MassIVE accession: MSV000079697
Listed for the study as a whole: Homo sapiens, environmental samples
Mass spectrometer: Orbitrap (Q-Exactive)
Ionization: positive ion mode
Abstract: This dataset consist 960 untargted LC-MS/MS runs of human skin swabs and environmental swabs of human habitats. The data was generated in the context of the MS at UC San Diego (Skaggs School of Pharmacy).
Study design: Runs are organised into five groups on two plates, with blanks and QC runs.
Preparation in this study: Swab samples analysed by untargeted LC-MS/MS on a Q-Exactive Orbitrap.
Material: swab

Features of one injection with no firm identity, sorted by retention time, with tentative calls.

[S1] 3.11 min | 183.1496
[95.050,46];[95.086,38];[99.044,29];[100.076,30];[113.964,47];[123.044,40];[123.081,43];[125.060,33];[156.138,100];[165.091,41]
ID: Ion C10H19N2O+, likely [M+H]+ of C10H18N2O; structure open. Estimated probability 0.79.
Annotated peaks: 95.050 = C6H7O+; 95.086 = C7H11+; 100.076 = C5H10NO+; 156.138 = C9H18NO+

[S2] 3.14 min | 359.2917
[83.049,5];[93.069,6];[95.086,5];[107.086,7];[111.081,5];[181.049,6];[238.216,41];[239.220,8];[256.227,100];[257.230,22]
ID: Formula candidates: C19H39N2O4+ 0.09. Small ions: 111.081 C7H11O+, 107.086 C8H11+, 95.086 C7H11+, 93.069 C7H9+.

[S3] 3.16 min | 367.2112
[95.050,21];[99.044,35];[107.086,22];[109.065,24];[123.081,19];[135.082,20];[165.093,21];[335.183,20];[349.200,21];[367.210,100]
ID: Composition C20H31O6+; not identified further. A better scan would help confirm this. Estimated probability 0.91.
Annotated peaks: 95.050 = C6H7O+; 99.044 = C5H7O2+; 107.086 = C8H11+; 109.065 = C7H9O+; 349.200 = C20H29O5+; 367.210 = precursor

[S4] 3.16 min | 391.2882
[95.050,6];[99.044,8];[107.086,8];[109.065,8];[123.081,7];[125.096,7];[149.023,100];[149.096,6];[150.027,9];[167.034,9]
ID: Formula candidates: C21H43O4S+ 0.22. Small ions: 149.096 C10H13O+, 125.096 C8H13O+, 109.065 C7H9O+, 107.086 C8H11+, 99.044 C5H7O2+, 95.050 C6H7O+.

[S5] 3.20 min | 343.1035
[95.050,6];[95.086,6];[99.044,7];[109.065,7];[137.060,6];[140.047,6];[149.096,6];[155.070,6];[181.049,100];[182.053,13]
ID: Ion C15H19O9+, likely [M+H-H2O]+ of C15H20O10; structure open. A better scan would help confirm this. Estimated probability 0.72.
Annotated peaks: 95.050 = C6H7O+; 95.086 = C7H11+; 99.044 = C5H7O2+; 109.065 = C7H9O+; 137.060 = C8H9O2+; 149.096 = C10H13O+; 155.070 = C8H11O3+; 181.049 = C9H9O4+
Structure candidates for C15H20O10 [M+H-H2O]+, most likely first: COc1cc(C(=O)OCC2OC(O)C(O)C(O)C2O)cc(OC)c1O: 35%; Benzoic acid + 1O, 2MeO, O-Hex, COc1cc(C(=O)OC2OC(CO)C(O)C(O)C2O)cc(OC)c1O: 3%; something else: 62%

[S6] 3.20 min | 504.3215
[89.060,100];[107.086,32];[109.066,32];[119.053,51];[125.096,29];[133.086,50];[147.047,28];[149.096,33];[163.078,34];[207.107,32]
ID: Small ions: 149.096 C10H13O+, 133.086 C6H13O3+, 125.096 C8H13O+, 107.086 C8H11+, 89.060 C4H9O2+.

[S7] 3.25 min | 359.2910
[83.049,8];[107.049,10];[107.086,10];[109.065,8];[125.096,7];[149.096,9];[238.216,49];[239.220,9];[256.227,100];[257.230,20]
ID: Formula candidates: C19H39N2O4+ 0.21. Small ions: 149.096 C10H13O+, 125.096 C8H13O+, 109.065 C7H9O+, 107.086 C8H11+, 107.049 C7H7O+.

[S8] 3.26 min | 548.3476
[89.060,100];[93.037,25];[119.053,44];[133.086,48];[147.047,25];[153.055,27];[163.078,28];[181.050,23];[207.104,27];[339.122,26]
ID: Small ions: 153.055 C8H9O3+, 133.086 C6H13O3+, 89.060 C4H9O2+.

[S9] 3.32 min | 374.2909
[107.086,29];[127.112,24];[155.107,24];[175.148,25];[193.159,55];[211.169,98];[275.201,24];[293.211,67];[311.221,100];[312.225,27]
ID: Ion formula probably C20H40NO5+. A better scan would help confirm this. Estimated probability 0.86.
Annotated peaks: 107.086 = C8H11+; 127.112 = C8H15O+; 155.107 = C9H15O2+; 175.148 = C13H19+; 193.159 = C13H21O+; 211.169 = C13H23O2+; 275.201 = C18H27O2+; 293.211 = C18H29O3+; 311.221 = C18H31O4+

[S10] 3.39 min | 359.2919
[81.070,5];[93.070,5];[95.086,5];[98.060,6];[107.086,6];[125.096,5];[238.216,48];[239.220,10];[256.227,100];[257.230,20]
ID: Small ions: 125.096 C8H13O+, 107.086 C8H11+, 98.060 C5H8NO+, 93.070 C7H9+, 81.070 C6H9+.

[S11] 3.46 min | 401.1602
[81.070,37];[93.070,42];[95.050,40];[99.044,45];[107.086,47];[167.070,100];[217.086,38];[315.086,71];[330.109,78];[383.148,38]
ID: Composition C22H25O7+; not identified further. A better scan would help confirm this. Estimated probability 0.97.
Annotated peaks: 81.070 = C6H9+; 93.070 = C7H9+; 95.050 = C6H7O+; 99.044 = C5H7O2+; 107.086 = C8H11+; 167.070 = C9H11O3+; 217.086 = C13H13O3+; 315.086 = C17H15O6+; 330.109 = C18H18O6+•; 383.148 = C22H23O6+
Structure candidates for C22H26O8 [M+H-H2O]+, most likely first: syringaresinol, COc1cc(C2OCC3C(c4cc(OC)c(O)c(OC)c4)OCC23)cc(OC)c1O: 30%; something else: 70%

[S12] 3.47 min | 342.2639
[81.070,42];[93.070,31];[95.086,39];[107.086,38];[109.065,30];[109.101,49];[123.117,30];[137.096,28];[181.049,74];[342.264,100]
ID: Ion formula probably C19H36NO4+. Estimated probability 0.63.
Annotated peaks: 81.070 = C6H9+; 93.070 = C7H9+; 95.086 = C7H11+; 107.086 = C8H11+; 109.065 = C7H9O+; 109.101 = C8H13+; 123.117 = C9H15+; 137.096 = C9H13O+; 342.264 = precursor

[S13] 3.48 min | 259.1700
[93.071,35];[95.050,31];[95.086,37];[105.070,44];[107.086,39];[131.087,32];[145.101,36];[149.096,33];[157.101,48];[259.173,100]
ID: Small ions: 157.101 C12H13+, 149.096 C10H13O+, 145.101 C11H13+, 107.086 C8H11+, 105.070 C8H9+, 95.086 C7H11+, 95.050 C6H7O+.

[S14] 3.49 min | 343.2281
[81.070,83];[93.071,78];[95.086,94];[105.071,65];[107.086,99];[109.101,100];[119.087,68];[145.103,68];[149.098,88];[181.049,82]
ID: Ion formula probably C22H31O3+. A better scan would help confirm this. Estimated probability 0.86.
Annotated peaks: 81.070 = C6H9+; 95.086 = C7H11+; 107.086 = C8H11+; 109.101 = C8H13+

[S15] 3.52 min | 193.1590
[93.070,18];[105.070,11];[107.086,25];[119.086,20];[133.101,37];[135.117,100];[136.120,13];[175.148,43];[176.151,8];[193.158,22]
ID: Ion C13H21O+, likely [M+H]+ of C13H20O; structure open. Estimated probability 0.80.
Annotated peaks: 93.070 = C7H9+; 105.070 = C8H9+; 107.086 = C8H11+; 119.086 = C9H11+; 133.101 = C10H13+; 135.117 = C10H15+; 175.148 = C13H19+; 193.158 = precursor
Structure candidates for C13H20O [M+H]+, most likely first: Ionone, CC(=O)C=CC1C(C)=CCCC1(C)C: 5%; 1-(3-methyl-6-prop-1-en-2-ylcyclohex-2-en-1-yl)propan-2-one, C=C(C)C1CCC(C)=CC1CC(C)=O: 5%; pseudoionone, CC(=O)C=CC=C(C)CCC=C(C)C: 4%; something else: 86%
